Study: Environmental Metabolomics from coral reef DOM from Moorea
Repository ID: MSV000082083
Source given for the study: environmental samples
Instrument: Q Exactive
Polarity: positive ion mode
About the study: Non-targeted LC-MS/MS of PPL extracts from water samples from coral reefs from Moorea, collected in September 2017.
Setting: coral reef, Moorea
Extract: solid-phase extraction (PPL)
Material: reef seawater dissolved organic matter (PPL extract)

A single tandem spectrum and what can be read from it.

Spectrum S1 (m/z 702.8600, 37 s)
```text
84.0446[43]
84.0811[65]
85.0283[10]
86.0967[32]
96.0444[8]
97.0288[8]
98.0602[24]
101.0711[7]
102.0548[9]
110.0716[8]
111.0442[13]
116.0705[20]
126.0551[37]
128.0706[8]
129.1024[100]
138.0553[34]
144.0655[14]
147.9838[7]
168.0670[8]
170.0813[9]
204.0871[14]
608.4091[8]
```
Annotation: Fragments with one fitting formula: 170.0813 C8H12NO3+, 144.0655 C6H10NO3+, 138.0553 C7H8NO2+, 129.1024 C6H13N2O+, 128.0706 C6H10NO2+, 126.0551 C6H8NO2+, 116.0705 C5H10NO2+, 111.0442 C6H7O2+, 110.0716 C5H8N3+, 102.0548 C4H8NO2+, 101.0711 C4H9N2O+, 98.0602 C5H8NO+, 97.0288 C5H5O2+, 96.0444 C5H6NO+, 86.0967 C5H12N+, 85.0283 C4H5O2+, 84.0811 C5H10N+, 84.0446 C4H6NO+. Possible markers: 86.0967 (leucine or isoleucine immonium), 84.0811 (lysine or pipecolate immonium), 84.0446 (glutamate or glutamine fragment). No formula scored well. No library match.
